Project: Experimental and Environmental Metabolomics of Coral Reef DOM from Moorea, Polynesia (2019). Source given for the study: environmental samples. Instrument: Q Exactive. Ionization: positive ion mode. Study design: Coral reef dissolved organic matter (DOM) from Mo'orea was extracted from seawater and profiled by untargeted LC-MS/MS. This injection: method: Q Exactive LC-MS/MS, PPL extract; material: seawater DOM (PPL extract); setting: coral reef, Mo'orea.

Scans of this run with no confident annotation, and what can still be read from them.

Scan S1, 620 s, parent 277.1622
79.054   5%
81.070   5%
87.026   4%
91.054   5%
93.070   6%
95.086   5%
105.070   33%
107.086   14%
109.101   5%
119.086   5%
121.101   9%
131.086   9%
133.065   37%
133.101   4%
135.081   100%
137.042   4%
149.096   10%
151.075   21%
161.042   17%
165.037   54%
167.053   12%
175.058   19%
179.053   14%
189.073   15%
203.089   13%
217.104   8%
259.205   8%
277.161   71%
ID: Ion formula probably C17H25OS+. A better scan would help confirm this.
Peak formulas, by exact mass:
79.054: C6H7+
81.070: C6H9+
87.026: C4H7S+
91.054: C7H7+
93.070: C7H9+
95.086: C7H11+
105.070: C8H9+
107.086: C8H11+
109.101: C8H13+
119.086: C9H11+
121.101: C9H13+
131.086: C10H11+
133.065: C9H9O+
133.101: C10H13+
135.081: C9H11O+
137.042: C8H9S+
149.096: C10H13O+
161.042: C10H9S+
165.037: C9H9OS+
167.053: C9H11OS+
175.058: C11H11S+
179.053: C10H11OS+ (loss of C7H14)
189.073: C12H13S+ (loss of C5H12O)
203.089: C13H15S+ (loss of C4H10O)
217.104: C14H17S+ (loss of C3H8O)
277.161: precursor

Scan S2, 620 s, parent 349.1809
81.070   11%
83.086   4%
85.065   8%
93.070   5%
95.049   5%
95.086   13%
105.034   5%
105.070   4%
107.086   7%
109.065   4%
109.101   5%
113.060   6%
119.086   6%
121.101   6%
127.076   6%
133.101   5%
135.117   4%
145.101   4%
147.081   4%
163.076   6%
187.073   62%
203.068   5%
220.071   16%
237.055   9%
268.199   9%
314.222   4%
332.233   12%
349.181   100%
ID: Ion formula probably C18H30NaO3S+.
Peak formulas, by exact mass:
81.070: C6H9+
83.086: C6H11+
85.065: C5H9O+
93.070: C7H9+
95.049: C6H7O+
95.086: C7H11+
105.034: C7H5O+
105.070: C8H9+
107.086: C8H11+
109.065: C7H9O+
109.101: C8H13+
113.060: C6H9O2+
119.086: C9H11+
121.101: C9H13+
127.076: C7H11O2+
133.101: C10H13+
135.117: C10H15+
145.101: C11H13+
147.081: C10H11O+
163.076: C10H11O2+
187.073: C10H12NaO2+
203.068: C10H12NaO3+
237.055: C10H14NaO3S+
349.181: precursor

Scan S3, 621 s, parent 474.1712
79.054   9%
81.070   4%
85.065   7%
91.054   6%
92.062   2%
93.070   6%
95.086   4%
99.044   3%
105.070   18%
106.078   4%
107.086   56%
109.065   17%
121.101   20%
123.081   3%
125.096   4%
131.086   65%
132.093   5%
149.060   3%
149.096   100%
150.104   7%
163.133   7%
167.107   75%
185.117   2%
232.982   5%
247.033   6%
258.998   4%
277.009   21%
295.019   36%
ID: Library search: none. No confident formula. Fragments with one fitting formula: 167.107 C10H15O2+, 163.133 C8H19O3+, 149.096 C10H13O+, 131.086 C10H11+, 121.101 C9H13+, 109.065 C7H9O+, 107.086 C8H11+, 105.070 C8H9+, 93.070 C7H9+, 91.054 C7H7+, 85.065 C5H9O+, 79.054 C6H7+.

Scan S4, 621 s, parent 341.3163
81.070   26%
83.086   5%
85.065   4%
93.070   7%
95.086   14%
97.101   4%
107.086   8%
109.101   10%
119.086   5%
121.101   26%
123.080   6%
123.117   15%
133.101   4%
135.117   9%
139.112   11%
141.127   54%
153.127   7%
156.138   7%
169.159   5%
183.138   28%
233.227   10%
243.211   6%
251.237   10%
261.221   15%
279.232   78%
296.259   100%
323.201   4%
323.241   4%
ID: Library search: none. Tentative formulas, best first: C20H41N2O2+ (82% of fragment height). Precursor loses C2H7N to 296.259. Fragments with one fitting formula: 156.138 C9H18NO+, 153.127 C10H17O+, 141.127 C9H17O+, 139.112 C9H15O+, 135.117 C10H15+, 123.117 C9H15+, 123.080 C8H11O+, 121.101 C9H13+, 109.101 C8H13+, 107.086 C8H11+, 95.086 C7H11+, 93.070 C7H9+, 83.086 C6H11+, 81.070 C6H9+.

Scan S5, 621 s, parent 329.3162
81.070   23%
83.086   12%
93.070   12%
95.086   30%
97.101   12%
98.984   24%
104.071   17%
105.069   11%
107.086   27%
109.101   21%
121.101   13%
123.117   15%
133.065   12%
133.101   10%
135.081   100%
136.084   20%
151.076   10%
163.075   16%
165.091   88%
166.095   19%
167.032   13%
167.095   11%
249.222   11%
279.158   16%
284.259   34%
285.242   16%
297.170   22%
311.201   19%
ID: Ion formula probably C19H41N2O2+. This spectrum alone may not be enough to confirm it.
Peak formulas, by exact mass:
81.070: C6H9+
83.086: C6H11+
93.070: C7H9+
95.086: C7H11+
97.101: C7H13+
104.071: C4H10NO2+
105.069: C8H9+
107.086: C8H11+
109.101: C8H13+
121.101: C9H13+
123.117: C9H15+
133.101: C10H13+
135.081: C9H11O+
284.259: C17H34NO2+ (loss of C2H7N)

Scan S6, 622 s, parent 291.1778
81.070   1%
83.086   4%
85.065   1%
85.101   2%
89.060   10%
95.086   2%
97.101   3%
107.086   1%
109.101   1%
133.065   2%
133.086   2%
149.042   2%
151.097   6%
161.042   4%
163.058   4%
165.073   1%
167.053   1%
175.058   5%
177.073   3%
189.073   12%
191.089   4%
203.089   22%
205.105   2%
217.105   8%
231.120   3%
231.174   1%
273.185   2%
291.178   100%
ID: Ion formula probably C18H27OS+.
Peak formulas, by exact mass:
81.070: C6H9+
83.086: C6H11+
85.065: C5H9O+
85.101: C6H13+
95.086: C7H11+
97.101: C7H13+
107.086: C8H11+
109.101: C8H13+
133.065: C9H9O+
149.042: C9H9S+
161.042: C10H9S+
163.058: C10H11S+
165.073: C10H13S+
167.053: C9H11OS+
175.058: C11H11S+
177.073: C11H13S+
189.073: C12H13S+
191.089: C12H15S+
203.089: C13H15S+ (loss of C5H12O)
205.105: C13H17S+ (loss of C5H10O)
217.105: C14H17S+ (loss of C4H10O)
231.120: C15H19S+ (loss of C3H8O)
231.174: C16H23O+ (loss of C2H4S)
291.178: precursor

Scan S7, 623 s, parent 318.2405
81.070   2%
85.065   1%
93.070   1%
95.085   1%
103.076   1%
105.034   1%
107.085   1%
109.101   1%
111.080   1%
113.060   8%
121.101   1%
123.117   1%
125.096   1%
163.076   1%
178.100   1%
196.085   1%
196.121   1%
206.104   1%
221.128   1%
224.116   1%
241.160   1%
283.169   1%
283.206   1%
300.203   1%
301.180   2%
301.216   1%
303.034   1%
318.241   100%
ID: A weak lead: FA 18:2;O amide, C18H33NO2, [M+Na]+. This ion alone may not settle the call.
Peak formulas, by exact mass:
81.070: C6H9+
85.065: C5H9O+
93.070: C7H9+
95.085: C7H11+
103.076: C5H11O2+
105.034: C7H5O+
107.085: C8H11+
109.101: C8H13+
111.080: C7H11O+
113.060: C6H9O2+
121.101: C9H13+
123.117: C9H15+
125.096: C8H13O+
318.241: precursor

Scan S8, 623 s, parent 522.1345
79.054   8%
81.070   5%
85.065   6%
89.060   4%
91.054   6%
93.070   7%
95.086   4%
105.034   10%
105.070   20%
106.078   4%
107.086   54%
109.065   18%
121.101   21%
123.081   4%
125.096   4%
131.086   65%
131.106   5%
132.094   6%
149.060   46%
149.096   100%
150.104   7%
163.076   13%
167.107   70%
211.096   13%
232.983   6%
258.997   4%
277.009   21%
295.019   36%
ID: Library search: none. Tentative formulas, best first: C18H30NNaO13P+ (100% of fragment height). Fragments with one fitting formula: 167.107 C10H15O2+, 149.096 C10H13O+, 131.086 C10H11+, 121.101 C9H13+, 109.065 C7H9O+, 107.086 C8H11+, 105.070 C8H9+, 93.070 C7H9+, 91.054 C7H7+, 85.065 C5H9O+, 79.054 C6H7+.
